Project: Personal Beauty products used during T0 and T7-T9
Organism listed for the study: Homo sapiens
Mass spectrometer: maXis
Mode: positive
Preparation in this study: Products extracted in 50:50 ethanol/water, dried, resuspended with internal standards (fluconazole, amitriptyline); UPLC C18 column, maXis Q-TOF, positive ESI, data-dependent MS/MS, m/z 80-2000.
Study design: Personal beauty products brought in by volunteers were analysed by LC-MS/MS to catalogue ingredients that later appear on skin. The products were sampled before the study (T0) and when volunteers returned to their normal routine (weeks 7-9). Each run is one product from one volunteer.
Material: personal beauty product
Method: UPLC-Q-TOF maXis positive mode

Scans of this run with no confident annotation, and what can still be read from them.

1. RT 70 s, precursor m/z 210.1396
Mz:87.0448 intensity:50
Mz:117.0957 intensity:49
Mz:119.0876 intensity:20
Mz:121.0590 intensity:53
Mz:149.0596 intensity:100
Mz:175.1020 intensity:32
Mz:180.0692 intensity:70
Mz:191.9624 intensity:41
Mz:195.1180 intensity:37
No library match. No confident formula. Neutral losses: H2O + NH3 to 175.1020.

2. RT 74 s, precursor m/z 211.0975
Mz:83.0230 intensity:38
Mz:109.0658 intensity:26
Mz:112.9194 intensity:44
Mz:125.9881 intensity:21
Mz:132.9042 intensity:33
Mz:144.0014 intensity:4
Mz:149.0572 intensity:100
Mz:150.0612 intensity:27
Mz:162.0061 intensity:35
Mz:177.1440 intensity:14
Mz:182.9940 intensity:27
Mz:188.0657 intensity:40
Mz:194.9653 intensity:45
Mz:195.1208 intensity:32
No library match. No confident formula.

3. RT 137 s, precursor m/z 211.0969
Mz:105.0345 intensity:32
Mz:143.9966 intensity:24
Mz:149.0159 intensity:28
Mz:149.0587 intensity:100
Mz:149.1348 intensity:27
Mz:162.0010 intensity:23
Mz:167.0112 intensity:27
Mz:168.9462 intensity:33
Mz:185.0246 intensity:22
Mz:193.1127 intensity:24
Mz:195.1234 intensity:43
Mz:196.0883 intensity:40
Ion formula probably C11H15O4+. This spectrum alone may not be enough to confirm it. Some main peaks are unassigned, so the spectrum may be mixed.

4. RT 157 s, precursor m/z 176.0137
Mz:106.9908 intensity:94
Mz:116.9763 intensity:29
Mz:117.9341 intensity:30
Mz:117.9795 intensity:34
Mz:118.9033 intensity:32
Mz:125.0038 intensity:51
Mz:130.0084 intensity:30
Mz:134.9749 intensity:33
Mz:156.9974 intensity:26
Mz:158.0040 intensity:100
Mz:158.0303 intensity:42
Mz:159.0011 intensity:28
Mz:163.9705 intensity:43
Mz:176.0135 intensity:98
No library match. No confident formula. Neutral losses: H2O to 158.0040, CH2O2 to 130.0084.

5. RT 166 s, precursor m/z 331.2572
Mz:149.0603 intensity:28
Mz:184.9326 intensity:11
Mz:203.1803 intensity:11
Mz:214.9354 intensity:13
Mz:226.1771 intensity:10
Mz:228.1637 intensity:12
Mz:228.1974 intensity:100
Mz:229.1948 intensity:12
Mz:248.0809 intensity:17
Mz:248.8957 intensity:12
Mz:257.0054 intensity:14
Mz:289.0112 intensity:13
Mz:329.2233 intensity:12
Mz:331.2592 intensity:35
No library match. Candidate ion formulas, none certain: C17H35N2O4+, score 0.08.

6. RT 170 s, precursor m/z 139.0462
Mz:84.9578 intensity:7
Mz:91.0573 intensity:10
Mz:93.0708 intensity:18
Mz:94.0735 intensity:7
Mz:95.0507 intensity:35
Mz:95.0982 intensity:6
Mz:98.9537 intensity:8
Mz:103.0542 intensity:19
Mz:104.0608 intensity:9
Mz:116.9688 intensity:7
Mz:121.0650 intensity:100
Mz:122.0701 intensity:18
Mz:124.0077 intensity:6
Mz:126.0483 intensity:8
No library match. No confident formula.

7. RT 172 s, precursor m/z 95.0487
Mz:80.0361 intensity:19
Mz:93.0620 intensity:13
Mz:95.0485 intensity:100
Ion formula probably C6H7O+. May be an in-source fragment.

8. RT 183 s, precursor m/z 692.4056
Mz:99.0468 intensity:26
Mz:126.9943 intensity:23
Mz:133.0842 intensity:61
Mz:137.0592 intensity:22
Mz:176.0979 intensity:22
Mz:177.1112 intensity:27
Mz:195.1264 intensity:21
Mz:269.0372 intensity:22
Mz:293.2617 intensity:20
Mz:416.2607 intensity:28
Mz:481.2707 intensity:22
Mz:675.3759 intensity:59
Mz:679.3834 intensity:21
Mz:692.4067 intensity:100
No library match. No confident formula. Neutral losses: NH3 to 675.3759.

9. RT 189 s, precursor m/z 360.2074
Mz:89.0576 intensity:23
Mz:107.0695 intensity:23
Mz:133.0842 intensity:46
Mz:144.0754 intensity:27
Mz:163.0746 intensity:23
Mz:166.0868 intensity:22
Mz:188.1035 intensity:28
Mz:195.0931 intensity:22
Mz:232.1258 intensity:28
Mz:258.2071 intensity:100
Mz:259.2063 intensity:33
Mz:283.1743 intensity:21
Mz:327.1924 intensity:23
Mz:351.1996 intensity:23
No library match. No confident formula.

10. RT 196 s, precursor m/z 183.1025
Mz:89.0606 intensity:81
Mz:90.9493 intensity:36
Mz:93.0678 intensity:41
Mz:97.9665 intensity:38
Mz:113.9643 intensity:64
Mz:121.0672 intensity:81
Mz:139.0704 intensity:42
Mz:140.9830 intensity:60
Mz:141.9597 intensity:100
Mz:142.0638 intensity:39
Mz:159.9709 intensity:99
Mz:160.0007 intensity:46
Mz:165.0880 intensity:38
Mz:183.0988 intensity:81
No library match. No confident formula.

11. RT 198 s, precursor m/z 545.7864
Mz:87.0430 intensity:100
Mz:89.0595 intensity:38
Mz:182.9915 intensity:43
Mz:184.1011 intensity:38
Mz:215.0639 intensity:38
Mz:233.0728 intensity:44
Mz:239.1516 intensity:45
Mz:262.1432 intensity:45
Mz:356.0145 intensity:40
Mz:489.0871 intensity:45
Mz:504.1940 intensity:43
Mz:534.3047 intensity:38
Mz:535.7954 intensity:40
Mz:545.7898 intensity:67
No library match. No confident formula.

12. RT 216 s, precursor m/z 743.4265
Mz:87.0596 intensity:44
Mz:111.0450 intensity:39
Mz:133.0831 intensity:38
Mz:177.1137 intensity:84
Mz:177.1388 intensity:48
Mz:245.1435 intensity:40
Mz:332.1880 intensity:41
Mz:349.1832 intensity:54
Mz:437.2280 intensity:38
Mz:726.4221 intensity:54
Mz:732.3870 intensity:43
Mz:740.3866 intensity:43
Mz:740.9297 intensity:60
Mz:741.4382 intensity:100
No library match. No confident formula.

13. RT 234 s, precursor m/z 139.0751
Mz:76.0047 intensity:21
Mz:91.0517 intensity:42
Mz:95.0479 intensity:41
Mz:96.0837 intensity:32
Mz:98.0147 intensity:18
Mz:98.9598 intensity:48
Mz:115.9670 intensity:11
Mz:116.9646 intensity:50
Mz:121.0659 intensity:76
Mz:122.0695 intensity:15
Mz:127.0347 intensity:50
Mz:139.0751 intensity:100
Ion C8H11O2+, likely [M+H]+ of C8H10O2; structure open. Some main peaks are unassigned, so the spectrum may be mixed.

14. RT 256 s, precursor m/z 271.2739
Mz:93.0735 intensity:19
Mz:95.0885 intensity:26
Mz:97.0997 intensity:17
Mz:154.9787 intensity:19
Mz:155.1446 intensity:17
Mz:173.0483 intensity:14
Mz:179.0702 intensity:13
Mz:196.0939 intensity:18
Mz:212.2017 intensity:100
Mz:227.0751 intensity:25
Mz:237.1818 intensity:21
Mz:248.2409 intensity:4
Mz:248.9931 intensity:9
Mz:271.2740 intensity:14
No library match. No confident formula. Neutral losses: C3H9N to 212.2017.

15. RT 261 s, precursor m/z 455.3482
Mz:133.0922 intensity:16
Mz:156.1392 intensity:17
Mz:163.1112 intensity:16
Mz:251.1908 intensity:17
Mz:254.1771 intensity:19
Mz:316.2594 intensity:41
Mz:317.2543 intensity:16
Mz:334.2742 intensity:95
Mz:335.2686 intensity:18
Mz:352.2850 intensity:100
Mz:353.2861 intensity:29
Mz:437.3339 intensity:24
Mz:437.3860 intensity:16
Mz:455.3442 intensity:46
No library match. Candidate ion formulas, none certain: C25H47N2O5+, score 0.62. The first would be C25H46N2O5 as [M+H]+. If C25H47N2O5+: assigned ions: 437.3339 C25H45N2O4+, 352.2850 C21H38NO3+, 335.2686 C20H35N2O2+, 334.2742 C21H36NO2+, 254.1771 C14H24NO3+, 163.1112 C11H15O+, 156.1392 C9H18NO+.

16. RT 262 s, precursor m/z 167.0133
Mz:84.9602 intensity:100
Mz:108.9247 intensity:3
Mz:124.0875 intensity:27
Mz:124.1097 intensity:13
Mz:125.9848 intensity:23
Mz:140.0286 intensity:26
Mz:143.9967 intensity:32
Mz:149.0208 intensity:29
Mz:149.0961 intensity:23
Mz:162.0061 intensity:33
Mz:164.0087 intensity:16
Likely manganese adduct ion: MnC6H10NO+. Confidence 0.63.

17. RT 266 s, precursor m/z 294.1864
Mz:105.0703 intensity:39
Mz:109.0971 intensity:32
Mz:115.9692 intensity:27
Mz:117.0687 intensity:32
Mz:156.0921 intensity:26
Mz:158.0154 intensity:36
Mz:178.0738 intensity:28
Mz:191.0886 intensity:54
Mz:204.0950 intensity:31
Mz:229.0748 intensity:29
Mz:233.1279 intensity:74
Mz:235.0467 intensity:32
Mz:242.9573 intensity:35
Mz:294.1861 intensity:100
Ion formula probably C20H24NO+. Some main peaks are unassigned, so the spectrum may be mixed.

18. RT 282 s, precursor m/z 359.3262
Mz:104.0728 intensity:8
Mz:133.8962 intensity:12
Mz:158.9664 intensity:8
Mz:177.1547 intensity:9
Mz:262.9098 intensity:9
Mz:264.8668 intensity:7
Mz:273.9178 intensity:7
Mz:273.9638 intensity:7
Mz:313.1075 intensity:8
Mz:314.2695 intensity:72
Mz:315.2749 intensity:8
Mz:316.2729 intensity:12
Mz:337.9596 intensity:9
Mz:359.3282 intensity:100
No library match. Candidate ion formulas, none certain: C20H43N2O3+, score 0.19. Neutral losses: C2H7N to 314.2695.

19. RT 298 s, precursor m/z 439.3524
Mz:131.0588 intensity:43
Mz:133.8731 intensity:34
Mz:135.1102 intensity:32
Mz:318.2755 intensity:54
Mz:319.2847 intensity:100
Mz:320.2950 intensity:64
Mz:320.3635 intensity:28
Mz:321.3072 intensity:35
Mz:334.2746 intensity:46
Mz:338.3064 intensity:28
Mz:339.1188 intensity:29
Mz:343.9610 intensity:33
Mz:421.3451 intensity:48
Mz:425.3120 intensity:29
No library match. Candidate ion formulas, none certain: C25H47N2O4+, score 0.71. The first would be C25H46N2O4 as [M+H]+. If C25H47N2O4+: peaks explained: 421.3451 C25H45N2O3+, 338.3064 C21H40NO2+, 334.2746 C21H36NO2+, 320.2950 C21H38NO+, 319.2847 C18H39O4+.

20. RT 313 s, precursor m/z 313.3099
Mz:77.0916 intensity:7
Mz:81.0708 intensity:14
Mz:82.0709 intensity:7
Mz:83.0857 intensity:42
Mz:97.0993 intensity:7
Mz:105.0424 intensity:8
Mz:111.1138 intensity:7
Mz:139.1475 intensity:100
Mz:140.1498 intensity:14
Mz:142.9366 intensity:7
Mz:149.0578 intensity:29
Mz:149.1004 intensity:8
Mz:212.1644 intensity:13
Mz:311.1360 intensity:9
Ion formula probably C20H41O2+. Confidence 0.81.
Peaks:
- m/z 139.1475 C10H19+
- m/z 83.0857 C6H11+
- m/z 81.0708 C6H9+

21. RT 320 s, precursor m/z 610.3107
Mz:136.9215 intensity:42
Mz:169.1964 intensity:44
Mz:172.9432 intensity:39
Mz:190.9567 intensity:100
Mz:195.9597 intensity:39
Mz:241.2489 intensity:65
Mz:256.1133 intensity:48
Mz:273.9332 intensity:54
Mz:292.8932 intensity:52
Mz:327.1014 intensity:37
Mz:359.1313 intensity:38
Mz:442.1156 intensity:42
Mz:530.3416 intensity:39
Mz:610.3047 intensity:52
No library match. No confident formula. Neutral losses: HPO3 to 530.3416.

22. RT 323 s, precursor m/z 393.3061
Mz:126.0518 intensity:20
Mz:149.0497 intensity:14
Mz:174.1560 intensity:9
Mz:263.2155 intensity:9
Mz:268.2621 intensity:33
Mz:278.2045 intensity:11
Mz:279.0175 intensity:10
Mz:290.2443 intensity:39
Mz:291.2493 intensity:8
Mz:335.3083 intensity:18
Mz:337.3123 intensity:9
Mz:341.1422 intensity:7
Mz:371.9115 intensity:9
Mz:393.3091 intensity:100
[M+Na]+ of C21H42N2O3; a weak lead is Myristamidopropyl betaine, CCCCCCCCCCCCCC(=O)NCCC[N+](C)(C)CC(=O)[O-] or something close to it. This ion alone may not settle the call. Confidence 0.61.
Peaks:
- m/z 393.3091 C21H42N2NaO3+ (precursor)
- m/z 335.3083 C21H39N2O+
- m/z 290.2443 C17H33NNaO+
- m/z 268.2621 C17H34NO+
- m/z 126.0518 C4H9NNaO2+

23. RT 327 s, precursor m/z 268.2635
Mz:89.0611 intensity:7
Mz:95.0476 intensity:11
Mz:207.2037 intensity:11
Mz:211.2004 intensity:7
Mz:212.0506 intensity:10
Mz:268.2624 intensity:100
Ion formula probably C17H34NO+. This ion alone may not settle the call.

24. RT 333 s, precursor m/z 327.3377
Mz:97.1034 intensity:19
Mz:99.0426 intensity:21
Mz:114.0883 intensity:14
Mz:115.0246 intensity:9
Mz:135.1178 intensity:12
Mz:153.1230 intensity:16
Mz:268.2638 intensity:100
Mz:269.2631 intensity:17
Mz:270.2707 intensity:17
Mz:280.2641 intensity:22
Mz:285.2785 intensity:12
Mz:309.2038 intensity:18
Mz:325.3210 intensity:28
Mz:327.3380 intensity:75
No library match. Candidate ion formulas, none certain: C20H43N2O+, score 0.12. Neutral losses: C3H9N to 268.2638.

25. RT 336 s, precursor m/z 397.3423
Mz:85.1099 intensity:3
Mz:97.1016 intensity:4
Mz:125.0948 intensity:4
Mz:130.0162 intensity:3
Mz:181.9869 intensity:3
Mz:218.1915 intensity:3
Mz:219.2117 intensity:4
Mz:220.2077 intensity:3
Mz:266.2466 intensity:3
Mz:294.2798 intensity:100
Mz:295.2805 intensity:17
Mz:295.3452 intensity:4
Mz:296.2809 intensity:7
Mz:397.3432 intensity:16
Ion formula probably C23H45N2O3+. Confidence 0.57.
Peaks:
- m/z 397.3432 C23H45N2O3+ (precursor)
- m/z 294.2798 C19H36NO+
- m/z 97.1016 C7H13+

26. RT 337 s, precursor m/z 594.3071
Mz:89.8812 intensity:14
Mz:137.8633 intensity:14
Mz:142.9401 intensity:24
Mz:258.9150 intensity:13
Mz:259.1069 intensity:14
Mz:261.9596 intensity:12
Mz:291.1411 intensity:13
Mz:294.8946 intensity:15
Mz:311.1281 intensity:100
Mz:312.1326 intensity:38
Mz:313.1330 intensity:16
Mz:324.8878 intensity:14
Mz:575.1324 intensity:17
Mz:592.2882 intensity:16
Ion formula probably C35H40N5O4+. Confidence 0.66.
Peaks:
- m/z 313.1330 C21H17N2O+
- m/z 259.1069 C14H15N2O3+

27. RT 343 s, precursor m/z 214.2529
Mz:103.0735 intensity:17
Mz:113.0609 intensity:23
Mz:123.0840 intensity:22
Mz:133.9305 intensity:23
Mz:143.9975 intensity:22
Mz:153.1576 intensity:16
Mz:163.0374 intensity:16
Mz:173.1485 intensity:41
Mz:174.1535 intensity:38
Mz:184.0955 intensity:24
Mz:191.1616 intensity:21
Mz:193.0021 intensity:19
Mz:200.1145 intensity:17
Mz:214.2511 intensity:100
Ion formula probably C14H32N+. Some main peaks are unassigned, so the spectrum may be mixed.

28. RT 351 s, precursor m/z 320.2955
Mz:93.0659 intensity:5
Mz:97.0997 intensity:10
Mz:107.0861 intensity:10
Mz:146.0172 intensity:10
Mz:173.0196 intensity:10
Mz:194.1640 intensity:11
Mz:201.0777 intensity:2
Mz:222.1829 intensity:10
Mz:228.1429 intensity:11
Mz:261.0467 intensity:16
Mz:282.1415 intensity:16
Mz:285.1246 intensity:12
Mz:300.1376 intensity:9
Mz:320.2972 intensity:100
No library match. No confident formula.

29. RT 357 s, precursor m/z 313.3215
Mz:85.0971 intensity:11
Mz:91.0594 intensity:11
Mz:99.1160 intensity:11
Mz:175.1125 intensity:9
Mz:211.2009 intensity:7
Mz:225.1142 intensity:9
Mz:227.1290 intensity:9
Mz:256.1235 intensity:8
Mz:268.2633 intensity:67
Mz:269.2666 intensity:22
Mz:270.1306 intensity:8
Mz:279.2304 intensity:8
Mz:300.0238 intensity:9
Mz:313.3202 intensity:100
Composition C19H41N2O+; not identified further. This scan alone may not settle the call.
